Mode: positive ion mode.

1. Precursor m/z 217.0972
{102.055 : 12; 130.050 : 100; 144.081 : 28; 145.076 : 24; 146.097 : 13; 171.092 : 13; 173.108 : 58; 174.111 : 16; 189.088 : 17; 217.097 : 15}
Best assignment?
C12H13N2O2+; most likely C12H12N2O2 as [M+H]+. No structure assigned. Confidence 0.75. RT = 2.8 min.
Fragment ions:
  217.097 = C12H13N2O2+ precursor
  173.108 = C11H13N2+ (loss of CO2)
  171.092 = C11H11N2+ (loss of CH2O2)
  146.097 = C10H12N+ (loss of C2HNO2)
  145.076 = C9H9N2+ (loss of C3H4O2)
  144.081 = C10H10N+ (loss of C2H3NO2)
  102.055 = C4H8NO2+ (loss of C8H5N)

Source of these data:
Organism: Rattus norvegicus
Mass spectrometer: Q Exactive
Run details: sex: female; time: baseline
Data set: Nicotine Feeding Response Metabolomics
MassIVE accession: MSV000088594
